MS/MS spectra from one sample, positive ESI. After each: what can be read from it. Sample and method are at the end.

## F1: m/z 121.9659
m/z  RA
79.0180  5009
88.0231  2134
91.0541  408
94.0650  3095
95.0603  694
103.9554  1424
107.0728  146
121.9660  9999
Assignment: Precursor loses H2O to 103.9554. No confident formula. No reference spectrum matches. Elutes at 9.7 min.

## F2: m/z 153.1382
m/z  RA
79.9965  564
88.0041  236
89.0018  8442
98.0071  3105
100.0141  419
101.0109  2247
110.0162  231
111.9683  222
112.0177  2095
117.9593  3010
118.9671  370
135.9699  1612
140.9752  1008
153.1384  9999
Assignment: Best ion formula, uncertain: C9H17N2+. Another ion of the same compound would help confirm this. Much of the strong signal is not assigned to this ion. Elutes at 9.7 min.

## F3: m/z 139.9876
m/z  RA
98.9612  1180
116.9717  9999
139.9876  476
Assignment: Reads as inorganic or metal-containing ion. A better scan would help confirm this. Confidence 0.78. Elutes at 9.7 min.

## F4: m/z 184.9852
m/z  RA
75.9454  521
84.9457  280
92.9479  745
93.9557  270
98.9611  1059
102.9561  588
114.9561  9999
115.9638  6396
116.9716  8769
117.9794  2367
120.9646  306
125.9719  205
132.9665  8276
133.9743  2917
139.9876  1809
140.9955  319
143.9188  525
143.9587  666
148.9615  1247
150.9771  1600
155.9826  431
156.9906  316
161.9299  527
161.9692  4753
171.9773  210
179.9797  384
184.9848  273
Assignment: Reads as inorganic or metal-containing ion. Confidence 0.80. Elutes at 9.7 min.

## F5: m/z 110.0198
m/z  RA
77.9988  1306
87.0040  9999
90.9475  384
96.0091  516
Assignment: Probably not a sample metabolite as such: magnesium adduct ion, MgC2H4N3O+. A better scan would help confirm this. Confidence 0.90. Elutes at 9.8 min.

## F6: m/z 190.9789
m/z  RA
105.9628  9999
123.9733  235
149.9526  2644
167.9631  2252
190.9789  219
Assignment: Reads as inorganic or metal-containing ion. Confidence 0.80. Elutes at 9.8 min.

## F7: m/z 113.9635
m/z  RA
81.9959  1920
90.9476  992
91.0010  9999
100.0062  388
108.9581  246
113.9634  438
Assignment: Reads as inorganic or metal-containing ion. A better scan would help confirm this. Confidence 0.78. Elutes at 9.8 min.

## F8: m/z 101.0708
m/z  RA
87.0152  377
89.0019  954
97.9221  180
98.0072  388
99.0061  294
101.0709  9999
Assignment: Best ion formula, uncertain: C4H9N2O+. A better scan would help confirm this. Elutes at 9.8 min.

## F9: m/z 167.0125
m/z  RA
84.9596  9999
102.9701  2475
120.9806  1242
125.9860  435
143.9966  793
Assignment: Reads as inorganic or metal-containing ion. Confidence 0.80. Elutes at 9.8 min.

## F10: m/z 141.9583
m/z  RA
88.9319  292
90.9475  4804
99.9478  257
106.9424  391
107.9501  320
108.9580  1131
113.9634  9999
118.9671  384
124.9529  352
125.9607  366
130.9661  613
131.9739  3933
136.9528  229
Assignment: Reads as inorganic or metal-containing ion. Confidence 0.80. Elutes at 9.8 min.

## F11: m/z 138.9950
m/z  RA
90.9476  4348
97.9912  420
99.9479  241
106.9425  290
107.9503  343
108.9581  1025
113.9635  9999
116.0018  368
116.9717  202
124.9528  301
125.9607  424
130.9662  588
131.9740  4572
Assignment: Reads as inorganic or metal-containing ion. Confidence 0.80. Elutes at 9.8 min.

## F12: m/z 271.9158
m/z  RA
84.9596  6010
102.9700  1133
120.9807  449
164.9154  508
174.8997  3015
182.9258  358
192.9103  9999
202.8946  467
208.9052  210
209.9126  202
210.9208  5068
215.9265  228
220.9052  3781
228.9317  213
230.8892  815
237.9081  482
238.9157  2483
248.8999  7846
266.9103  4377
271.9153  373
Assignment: Reads as inorganic or metal-containing ion. Confidence 0.80. Elutes at 9.8 min.

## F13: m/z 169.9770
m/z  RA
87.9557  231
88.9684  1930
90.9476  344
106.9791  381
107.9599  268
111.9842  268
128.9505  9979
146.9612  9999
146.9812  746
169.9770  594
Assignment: Reads as inorganic or metal-containing ion. Confidence 0.80. Elutes at 9.8 min.

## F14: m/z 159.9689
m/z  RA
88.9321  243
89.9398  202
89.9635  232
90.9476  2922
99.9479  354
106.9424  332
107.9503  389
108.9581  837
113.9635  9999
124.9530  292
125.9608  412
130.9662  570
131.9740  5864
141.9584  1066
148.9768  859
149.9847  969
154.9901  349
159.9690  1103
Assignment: Reads as inorganic or metal-containing ion. Confidence 0.80. Elutes at 9.9 min.

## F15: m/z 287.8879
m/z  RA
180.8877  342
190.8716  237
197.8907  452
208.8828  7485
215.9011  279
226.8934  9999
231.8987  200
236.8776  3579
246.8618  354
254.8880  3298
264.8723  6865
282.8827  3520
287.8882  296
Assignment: Reads as inorganic or metal-containing ion. Confidence 0.80. Elutes at 9.9 min.

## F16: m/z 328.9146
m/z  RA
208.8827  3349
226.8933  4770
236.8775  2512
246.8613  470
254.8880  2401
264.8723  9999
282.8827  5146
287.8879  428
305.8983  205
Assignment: Reads as inorganic or metal-containing ion. Confidence 0.80. Elutes at 9.9 min.

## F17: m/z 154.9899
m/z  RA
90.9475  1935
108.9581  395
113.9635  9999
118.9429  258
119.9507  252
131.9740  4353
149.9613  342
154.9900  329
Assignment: Reads as inorganic or metal-containing ion. Confidence 0.80. Elutes at 9.9 min.

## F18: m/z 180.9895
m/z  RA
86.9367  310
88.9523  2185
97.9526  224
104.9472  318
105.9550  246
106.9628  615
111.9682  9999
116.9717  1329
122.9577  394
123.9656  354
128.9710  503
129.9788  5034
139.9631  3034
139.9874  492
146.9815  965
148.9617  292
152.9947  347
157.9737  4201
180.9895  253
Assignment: Reads as inorganic or metal-containing ion. Confidence 0.80. Elutes at 9.9 min.

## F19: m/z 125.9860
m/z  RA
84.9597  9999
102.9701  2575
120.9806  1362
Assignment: Probably not a sample metabolite as such: calcium adduct ion, CaC3H4NO2+. Confidence 0.65. Elutes at 9.9 min.

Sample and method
Organism: Homo sapiens
MS platform: Q Exactive
Method: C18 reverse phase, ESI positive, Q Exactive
Material: tooth powder
Extract: methanol-water (1:1)
Clinical group: no disease reported
Dataset: phase2 1000 teeth
